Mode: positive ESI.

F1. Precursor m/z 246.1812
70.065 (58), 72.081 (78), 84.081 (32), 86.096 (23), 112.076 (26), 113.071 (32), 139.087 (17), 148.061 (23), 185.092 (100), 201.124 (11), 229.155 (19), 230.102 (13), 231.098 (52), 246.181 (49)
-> Composition C11H24N3O3+; not identified further. RT = 0.3 min.
Peak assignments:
- 70.065: C4H8N+ (loss of C7H16N2O3)
- 72.081: C4H10N+ (loss of C7H14N2O3)
- 84.081: C5H10N+ (loss of C6H14N2O3)
- 86.096: C5H12N+ (loss of C6H12N2O3)
- 112.076: C6H10NO+ (loss of C5H14N2O2)
- 113.071: C5H9N2O+ (loss of C6H15NO2)
- 201.124: C9H17N2O3+ (loss of C2H7N)
- 229.155: C11H21N2O3+ (loss of NH3)
- 246.181: C11H24N3O3+ (precursor)

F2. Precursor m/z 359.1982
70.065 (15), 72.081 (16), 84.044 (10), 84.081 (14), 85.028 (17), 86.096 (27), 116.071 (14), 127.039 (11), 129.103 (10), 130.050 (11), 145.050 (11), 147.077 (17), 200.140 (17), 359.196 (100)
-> Small ions: 147.077 C5H11N2O3+, 145.050 C6H9O4+, 130.050 C5H8NO3+, 129.103 C6H13N2O+, 127.039 C6H7O3+, 116.071 C5H10NO2+, 86.096 C5H12N+, 85.028 C4H5O2+, 84.081 C5H10N+, 84.044 C4H6NO+, 72.081 C4H10N+, 70.065 C4H8N+. Commonly read as 86.096 (leucine or isoleucine immonium), 84.081 (lysine or pipecolate immonium), 84.044 (glutamate or glutamine fragment), though other structures fit. RT = 0.4 min

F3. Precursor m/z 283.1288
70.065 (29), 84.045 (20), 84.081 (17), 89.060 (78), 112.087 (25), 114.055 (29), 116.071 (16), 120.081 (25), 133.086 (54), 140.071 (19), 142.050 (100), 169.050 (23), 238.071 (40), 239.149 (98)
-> Best ion formula, uncertain: C13H19N2O5+. RT = 1.1 min.
Peak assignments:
- 70.065: C4H8N+
- 84.045: C4H6NO+ (loss of C9H13NO4)
- 84.081: C5H10N+ (loss of C8H9NO5)
- 89.060: C4H9O2+ (loss of C9H10N2O3)
- 114.055: C5H8NO2+ (loss of C8H11NO3)
- 116.071: C5H10NO2+ (loss of C8H9NO3)
- 120.081: C8H10N+ (loss of C5H9NO5)
- 133.086: C6H13O3+ (loss of C7H6N2O2)
- 140.071: C7H10NO2+ (loss of C6H9NO3)
- 142.050: C6H8NO3+ (loss of C7H11NO2)
- 169.050: C8H9O4+ (loss of C5H10N2O)
- 238.071: C11H12NO5+ (loss of C2H7N)

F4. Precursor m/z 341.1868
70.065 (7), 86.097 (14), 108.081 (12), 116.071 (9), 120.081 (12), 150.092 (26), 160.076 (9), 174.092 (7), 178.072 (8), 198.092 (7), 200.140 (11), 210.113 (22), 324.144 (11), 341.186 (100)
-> Best ion formula, uncertain: C20H25N2O3+. A better scan would help confirm this. RT = 1.8 min.
Peak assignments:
- 70.065: C4H8N+
- 86.097: C5H12N+
- 108.081: C7H10N+
- 116.071: C5H10NO2+
- 120.081: C8H10N+
- 150.092: C9H12NO+ (loss of C11H13NO2)
- 160.076: C10H10NO+ (loss of C10H15NO2)
- 174.092: C11H12NO+ (loss of C9H13NO2)
- 198.092: C13H12NO+ (loss of C7H13NO2)
- 210.113: C11H16NO3+ (loss of C9H9N)
- 341.186: C20H25N2O3+ (precursor)

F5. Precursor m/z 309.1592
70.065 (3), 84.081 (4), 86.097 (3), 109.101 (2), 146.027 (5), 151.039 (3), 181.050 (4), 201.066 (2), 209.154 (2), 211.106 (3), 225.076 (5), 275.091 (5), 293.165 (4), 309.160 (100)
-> Small ions: 109.101 C8H13+, 86.097 C5H12N+, 84.081 C5H10N+, 70.065 C4H8N+. Commonly read as 86.097 (leucine or isoleucine immonium), 84.081 (lysine or pipecolate immonium), 70.065 (proline immonium), though other structures fit. RT = 2.1 min

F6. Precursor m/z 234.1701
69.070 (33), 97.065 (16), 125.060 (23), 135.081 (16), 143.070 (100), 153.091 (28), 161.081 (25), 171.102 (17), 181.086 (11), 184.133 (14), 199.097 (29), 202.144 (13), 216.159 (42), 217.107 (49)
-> Composition C11H24NO4+; not identified further. RT = 2.2 min.
Peak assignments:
- 69.070: C5H9+ (loss of C6H15NO4)
- 97.065: C6H9O+ (loss of C5H15NO3)
- 125.060: C7H9O2+ (loss of C4H15NO2)
- 135.081: C9H11O+ (loss of C2H13NO3)
- 153.091: C9H13O2+ (loss of C2H11NO2)
- 161.081: C7H13O4+ (loss of C4H11N)
- 171.102: C9H15O3+ (loss of C2H9NO)
- 184.133: C10H18NO2+ (loss of CH6O2)
- 202.144: C10H20NO3+ (loss of CH4O)
- 216.159: C11H22NO3+ (loss of H2O)

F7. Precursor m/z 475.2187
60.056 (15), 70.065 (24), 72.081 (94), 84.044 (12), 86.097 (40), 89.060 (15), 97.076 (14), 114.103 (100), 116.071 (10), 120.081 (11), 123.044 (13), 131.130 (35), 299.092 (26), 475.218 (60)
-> Likely formula C23H30N4O7 ([M+H]+, ion C23H31N4O7+). RT = 2.5 min.
Peak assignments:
- 70.065: C4H8N+
- 72.081: C4H10N+
- 84.044: C4H6NO+
- 86.097: C5H12N+
- 89.060: C4H9O2+
- 97.076: C5H9N2+
- 114.103: C5H12N3+
- 116.071: C5H10NO2+
- 120.081: C8H10N+
- 123.044: C7H7O2+
- 131.130: C5H15N4+
- 299.092: C17H15O5+ (loss of C6H16N4O2)
- 475.218: C23H31N4O7+ (precursor)

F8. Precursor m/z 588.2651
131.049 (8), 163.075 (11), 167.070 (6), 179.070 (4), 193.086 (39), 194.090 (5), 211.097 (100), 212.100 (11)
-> Tentatively COc1cc(C(O)C(CO)Oc2c(OC)cc(CCCO)cc2OC)ccc1OC1OC(CO)C(O)C(O)C1O or a related isomer (C27H38O13, [M+NH4]+). Class: Lignan glycosides. RT = 2.7 min.
Peak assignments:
- 131.049: C9H7O+
- 163.075: C10H11O2+
- 167.070: C9H11O3+
- 179.070: C10H11O3+
- 193.086: C11H13O3+
- 211.097: C11H15O4+

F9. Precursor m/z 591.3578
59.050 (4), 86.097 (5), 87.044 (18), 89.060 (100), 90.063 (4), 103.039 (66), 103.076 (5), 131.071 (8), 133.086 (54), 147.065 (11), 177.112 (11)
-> Tentatively HO-PEG13-OH, OCCOCCOCCOCCOCCOCCOCCOCCOCCOCCOCCOCCOCCO (C26H54O14, [M+H]+). Class: Organooxygen compounds. RT = 2.8 min.
Ranked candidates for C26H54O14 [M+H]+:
- HO-PEG13-OH, OCCOCCOCCOCCOCCOCCOCCOCCOCCOCCOCCOCCOCCO, p=0.67
- none of these, p=0.33
Peak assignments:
- 59.050: C3H7O+
- 87.044: C4H7O2+
- 89.060: C4H9O2+
- 103.039: C4H7O3+
- 103.076: C5H11O2+
- 131.071: C6H11O3+
- 133.086: C6H13O3+
- 147.065: C6H11O4+
- 177.112: C8H17O4+

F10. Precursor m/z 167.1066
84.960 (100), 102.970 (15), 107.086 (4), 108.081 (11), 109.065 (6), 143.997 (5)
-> Likely formula C10H14O2 ([M+H]+, ion C10H15O2+). Some main peaks are unassigned, so the spectrum may be mixed. RT = 3.2 min

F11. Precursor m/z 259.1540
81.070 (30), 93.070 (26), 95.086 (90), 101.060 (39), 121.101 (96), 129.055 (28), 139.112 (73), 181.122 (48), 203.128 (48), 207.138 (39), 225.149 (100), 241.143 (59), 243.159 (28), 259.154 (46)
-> Best ion formula, uncertain: C13H23O5+. RT = 3.3 min.
Peak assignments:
- 81.070: C6H9+ (loss of C7H14O5)
- 93.070: C7H9+ (loss of C6H14O5)
- 95.086: C7H11+ (loss of C6H12O5)
- 101.060: C5H9O2+ (loss of C8H14O3)
- 121.101: C9H13+ (loss of C4H10O5)
- 129.055: C6H9O3+ (loss of C7H14O2)
- 139.112: C9H15O+ (loss of C4H8O4)
- 181.122: C11H17O2+ (loss of C2H6O3)
- 203.128: C10H19O4+ (loss of C3H4O)
- 241.143: C13H21O4+ (loss of H2O)
- 259.154: C13H23O5+ (precursor)

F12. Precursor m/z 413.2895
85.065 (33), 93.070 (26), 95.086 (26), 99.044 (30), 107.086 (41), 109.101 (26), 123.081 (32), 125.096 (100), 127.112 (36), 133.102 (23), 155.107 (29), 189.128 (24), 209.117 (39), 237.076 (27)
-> Best ion formula, uncertain: C23H41O6+. RT = 3.3 min.
Peak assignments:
- 85.065: C5H9O+
- 93.070: C7H9+
- 95.086: C7H11+
- 99.044: C5H7O2+
- 107.086: C8H11+
- 109.101: C8H13+
- 123.081: C8H11O+
- 125.096: C8H13O+
- 127.112: C8H15O+
- 133.102: C10H13+
- 155.107: C9H15O2+
- 189.128: C13H17O+
- 209.117: C12H17O3+

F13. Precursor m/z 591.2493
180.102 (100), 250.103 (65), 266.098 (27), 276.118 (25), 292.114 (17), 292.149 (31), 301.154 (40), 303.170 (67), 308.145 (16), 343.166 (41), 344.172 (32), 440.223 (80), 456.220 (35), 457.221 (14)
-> Tentatively CC(C)c1c(C(=O)Nc2ccc(O)cc2O)c(-c2ccccc2)c(-c2ccc(F)cc2)n1CCC(O)CC(O)CC(=O)O or a related isomer (C33H35FN2O7, [M+H]+). RT = 4.2 min.
Peak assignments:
- 180.102: C10H14NO2+
- 250.103: C17H13FN+
- 266.098: C17H13FNO+
- 276.118: C19H15FN+
- 292.114: C19H15FNO+
- 292.149: C20H19FN+
- 301.154: C17H21N2O3+
- 303.170: C17H23N2O3+
- 344.172: C19H24N2O4+•
- 456.220: C26H31FNO5+ (loss of C7H5NO2)

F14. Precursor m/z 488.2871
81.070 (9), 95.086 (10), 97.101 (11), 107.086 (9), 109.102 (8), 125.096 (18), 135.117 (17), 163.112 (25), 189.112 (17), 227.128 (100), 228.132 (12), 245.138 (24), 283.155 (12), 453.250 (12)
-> Candidate ion formulas, none certain: C24H42NO9+ 0.13. Neutral losses: H2O + NH3 to 453.250. Small ions: 163.112 C11H15O+, 135.117 C10H15+, 125.096 C8H13O+, 109.102 C8H13+, 107.086 C8H11+, 97.101 C7H13+, 95.086 C7H11+, 81.070 C6H9+. RT = 4.4 min

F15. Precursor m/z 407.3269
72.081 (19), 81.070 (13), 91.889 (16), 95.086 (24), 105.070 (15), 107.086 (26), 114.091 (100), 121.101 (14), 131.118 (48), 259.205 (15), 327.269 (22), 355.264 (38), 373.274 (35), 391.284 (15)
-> Best ion formula, uncertain: C24H43N2O3+. A better scan would help confirm this. RT = 4.5 min.
Peak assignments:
- 72.081: C4H10N+
- 81.070: C6H9+
- 95.086: C7H11+
- 105.070: C8H9+
- 107.086: C8H11+
- 114.091: C6H12NO+
- 121.101: C9H13+
- 131.118: C6H15N2O+
- 259.205: C18H27O+ (loss of C6H16N2O2)
- 327.269: C23H35O+ (loss of CH8N2O2)

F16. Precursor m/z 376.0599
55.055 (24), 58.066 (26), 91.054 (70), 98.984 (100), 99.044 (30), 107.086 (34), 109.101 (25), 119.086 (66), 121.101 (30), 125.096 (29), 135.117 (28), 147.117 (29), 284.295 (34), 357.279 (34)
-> Candidate ion formulas, none certain: C10H15N3NaO11+ 0.09. Small ions: 147.117 C11H15+, 135.117 C10H15+, 125.096 C8H13O+, 121.101 C9H13+, 119.086 C9H11+, 109.101 C8H13+, 107.086 C8H11+, 99.044 C5H7O2+, 91.054 C7H7+, 58.066 C3H8N+, 55.055 C4H7+. Commonly read as 91.054 (benzyl or tropylium), though other structures fit. RT = 4.7 min

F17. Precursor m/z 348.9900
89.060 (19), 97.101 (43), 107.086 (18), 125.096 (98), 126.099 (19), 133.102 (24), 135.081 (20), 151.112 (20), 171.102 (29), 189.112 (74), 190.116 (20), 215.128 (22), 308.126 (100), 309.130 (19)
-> Best ion formula, uncertain: C9H18Cl3NaO4P+. This ion alone may not settle the call. RT = 4.7 min

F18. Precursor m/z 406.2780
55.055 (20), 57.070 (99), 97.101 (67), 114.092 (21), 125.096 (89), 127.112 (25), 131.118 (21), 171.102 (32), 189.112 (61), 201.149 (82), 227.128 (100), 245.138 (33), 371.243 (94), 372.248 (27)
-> Composition C20H40NO7+; not identified further. Class: Glycerolipids. RT = 5.1 min.
Peak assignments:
- 55.055: C4H7+
- 57.070: C4H9+
- 97.101: C7H13+
- 125.096: C8H13O+
- 127.112: C8H15O+
- 171.102: C9H15O3+
- 189.112: C9H17O4+
- 201.149: C11H21O3+
- 245.138: C12H21O5+ (loss of C8H19NO2)
- 371.243: C20H35O6+ (loss of H2O + NH3)

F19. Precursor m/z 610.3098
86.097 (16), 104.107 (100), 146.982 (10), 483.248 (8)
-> Small ions: 104.107 C5H14NO+, 86.097 C5H12N+. Commonly read as 104.107 (choline), 86.097 (leucine or isoleucine immonium), though other structures fit. RT = 5.1 min

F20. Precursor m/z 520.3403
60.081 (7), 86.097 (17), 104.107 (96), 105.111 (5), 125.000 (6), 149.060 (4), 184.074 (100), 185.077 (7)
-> A weak lead: LPC 18:2, C26H50NO7P, [M+H]+. RT = 5.2 min.
Peak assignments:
- 60.081: C3H10N+
- 86.097: C5H12N+
- 104.107: C5H14NO+
- 125.000: C2H6O4P+
- 149.060: C9H9O2+
- 184.074: C5H15NO4P+

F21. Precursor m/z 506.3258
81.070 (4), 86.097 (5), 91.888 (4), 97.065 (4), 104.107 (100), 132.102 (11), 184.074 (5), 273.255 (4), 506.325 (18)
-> Candidate ion formulas, none certain: C25H49NO7P+ 0.09. Small ions: 132.102 C6H14NO2+, 104.107 C5H14NO+, 86.097 C5H12N+. Commonly read as 104.107 (choline), though other structures fit. RT = 5.2 min

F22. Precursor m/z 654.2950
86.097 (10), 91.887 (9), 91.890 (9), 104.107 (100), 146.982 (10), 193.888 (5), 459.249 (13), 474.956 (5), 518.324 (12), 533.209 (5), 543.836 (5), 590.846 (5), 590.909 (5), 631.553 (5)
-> Small ions: 104.107 C5H14NO+, 86.097 C5H12N+. Commonly read as 104.107 (choline), though other structures fit. RT = 5.3 min

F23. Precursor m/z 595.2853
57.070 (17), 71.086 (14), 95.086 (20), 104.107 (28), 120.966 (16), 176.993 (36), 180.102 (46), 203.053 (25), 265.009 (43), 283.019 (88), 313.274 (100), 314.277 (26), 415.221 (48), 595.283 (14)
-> Neutral losses: C6H12O6 to 415.221. Small ions: 104.107 C5H14NO+, 95.086 C7H11+, 71.086 C5H11+, 57.070 C4H9+. Commonly read as 104.107 (choline), though other structures fit. RT = 5.3 min

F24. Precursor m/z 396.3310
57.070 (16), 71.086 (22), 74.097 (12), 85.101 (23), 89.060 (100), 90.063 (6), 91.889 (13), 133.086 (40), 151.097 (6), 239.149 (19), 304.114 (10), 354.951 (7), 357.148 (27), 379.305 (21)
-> Tentatively 2-[2-[2-[2-(2-decoxyethoxy)ethoxy]ethoxy]ethoxy]ethanol, CCCCCCCCCCOCCOCCOCCOCCOCCO or a related isomer (C20H42O6, [M+NH4]+). RT = 5.4 min.
Ranked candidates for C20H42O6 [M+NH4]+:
- 2-[2-[2-[2-(2-decoxyethoxy)ethoxy]ethoxy]ethoxy]ethanol, CCCCCCCCCCOCCOCCOCCOCCOCCO, p=0.65
- none of these, p=0.35
Peak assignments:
- 57.070: C4H9+
- 71.086: C5H11+
- 85.101: C6H13+
- 89.060: C4H9O2+
- 133.086: C6H13O3+
- 151.097: C6H15O4+
- 239.149: C10H23O6+ (loss of C10H23N)
- 379.305: C20H43O6+ (loss of NH3)

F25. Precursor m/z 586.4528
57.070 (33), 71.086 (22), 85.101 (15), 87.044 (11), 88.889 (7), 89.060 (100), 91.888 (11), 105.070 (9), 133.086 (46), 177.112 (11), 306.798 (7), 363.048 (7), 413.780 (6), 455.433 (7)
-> Tentatively CCCCCCCCCCCOCCOCCOCCOCCOCCOCCOCCOCCOCCO or a related isomer (C29H60O10, [M+NH4]+). Class: Organooxygen compounds. RT = 5.5 min.
Ranked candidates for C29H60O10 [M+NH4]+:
- CCCCCCCCCCCOCCOCCOCCOCCOCCOCCOCCOCCOCCO, p=0.51
- none of these, p=0.49
Peak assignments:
- 57.070: C4H9+
- 71.086: C5H11+
- 85.101: C6H13+
- 87.044: C4H7O2+
- 89.060: C4H9O2+
- 105.070: C8H9+
- 133.086: C6H13O3+
- 177.112: C8H17O4+
